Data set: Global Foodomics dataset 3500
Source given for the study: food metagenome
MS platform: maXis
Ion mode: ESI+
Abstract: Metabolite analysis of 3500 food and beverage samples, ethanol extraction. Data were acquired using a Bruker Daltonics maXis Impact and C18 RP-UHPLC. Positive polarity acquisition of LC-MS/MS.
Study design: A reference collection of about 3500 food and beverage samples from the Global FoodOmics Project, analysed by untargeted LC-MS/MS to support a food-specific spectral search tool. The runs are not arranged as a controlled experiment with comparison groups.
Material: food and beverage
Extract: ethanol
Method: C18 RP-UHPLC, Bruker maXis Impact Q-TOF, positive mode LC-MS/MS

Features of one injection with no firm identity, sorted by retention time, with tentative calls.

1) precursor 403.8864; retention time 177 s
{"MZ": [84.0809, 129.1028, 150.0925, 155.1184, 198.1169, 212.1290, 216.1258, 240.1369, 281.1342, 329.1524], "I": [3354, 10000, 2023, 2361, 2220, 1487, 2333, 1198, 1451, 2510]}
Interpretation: Low-mass fragments fit 155.1184 C8H15N2O+, 129.1028 C6H13N2O+, 84.0809 C5H10N+. Possible markers: 84.0809 (lysine or pipecolate immonium). Formula: undetermined. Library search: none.

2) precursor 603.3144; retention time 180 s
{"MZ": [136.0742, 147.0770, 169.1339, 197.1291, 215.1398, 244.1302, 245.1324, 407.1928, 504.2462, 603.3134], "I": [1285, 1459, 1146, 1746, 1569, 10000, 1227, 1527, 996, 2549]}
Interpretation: [M+H]+ of C29H42N6O8; probably CC(C)C(N)C(=O)N1CCCC1C(=O)NC(Cc1ccc(O)cc1)C(=O)N1CCCC1C(=O)NC(CCC(N)=O)C(=O)O or a near isomer. Class: Polypeptides. Estimated probability 0.73.
Possible structures for C29H42N6O8 [M+H]+ (probability): CC(C)C(N)C(=O)N1CCCC1C(=O)NC(Cc1ccc(O)cc1)C(=O)N1CCCC1C(=O)NC(CCC(N)=O)C(=O)O: 73% | other: 27%
Assigned peaks: 136.0742: C6H8N4+• | 147.0770: C5H11N2O3+ | 169.1339: C9H17N2O+ | 197.1291: C10H17N2O2+ | 215.1398: C10H19N2O3+ | 407.1928: C19H27N4O6+ | 504.2462: C24H34N5O7+ loss of C5H9NO | 603.3134: C29H43N6O8+ (precursor)

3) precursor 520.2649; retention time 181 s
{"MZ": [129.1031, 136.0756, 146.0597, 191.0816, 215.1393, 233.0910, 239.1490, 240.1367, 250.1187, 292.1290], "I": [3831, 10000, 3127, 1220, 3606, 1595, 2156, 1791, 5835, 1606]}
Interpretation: Low-mass fragments fit 129.1031 C6H13N2O+. Formula: undetermined. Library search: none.

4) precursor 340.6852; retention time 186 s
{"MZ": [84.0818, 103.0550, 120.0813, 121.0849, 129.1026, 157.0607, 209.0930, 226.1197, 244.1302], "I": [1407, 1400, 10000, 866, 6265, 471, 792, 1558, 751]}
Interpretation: Low-mass fragments fit 129.1026 C6H13N2O+, 120.0813 C8H10N+, 103.0550 C8H7+. Possible markers: 120.0813 (phenylalanine immonium). Formula: undetermined. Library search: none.

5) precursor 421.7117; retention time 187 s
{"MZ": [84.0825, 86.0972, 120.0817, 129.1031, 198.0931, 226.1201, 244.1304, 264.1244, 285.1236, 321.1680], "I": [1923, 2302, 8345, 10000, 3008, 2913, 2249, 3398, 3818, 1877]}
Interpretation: Low-mass fragments fit 129.1031 C6H13N2O+, 120.0817 C8H10N+, 86.0972 C5H12N+. Possible markers: 120.0817 (phenylalanine immonium), 86.0972 (leucine or isoleucine immonium). Formula: undetermined. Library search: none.

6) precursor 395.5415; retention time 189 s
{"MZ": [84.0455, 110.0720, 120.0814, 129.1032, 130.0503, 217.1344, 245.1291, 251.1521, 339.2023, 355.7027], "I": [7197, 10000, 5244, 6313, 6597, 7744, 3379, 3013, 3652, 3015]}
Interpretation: Low-mass fragments fit 130.0503 C5H8NO3+, 120.0814 C8H10N+. Possible markers: 120.0814 (phenylalanine immonium). Formula: undetermined. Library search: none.

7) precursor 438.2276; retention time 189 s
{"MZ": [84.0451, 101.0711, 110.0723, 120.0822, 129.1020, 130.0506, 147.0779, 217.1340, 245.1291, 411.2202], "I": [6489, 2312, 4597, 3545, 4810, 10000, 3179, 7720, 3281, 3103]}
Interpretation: Low-mass fragments fit 130.0506 C5H8NO3+, 101.0711 C4H9N2O+, 84.0451 C4H6NO+. Possible markers: 84.0451 (glutamate or glutamine fragment). Formula: undetermined. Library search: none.

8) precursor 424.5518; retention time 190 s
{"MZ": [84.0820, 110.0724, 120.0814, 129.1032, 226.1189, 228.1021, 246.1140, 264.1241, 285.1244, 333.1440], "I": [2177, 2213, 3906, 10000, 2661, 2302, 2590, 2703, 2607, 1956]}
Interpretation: Low-mass fragments fit 129.1032 C6H13N2O+, 120.0814 C8H10N+. Possible markers: 120.0814 (phenylalanine immonium). Formula: undetermined. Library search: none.
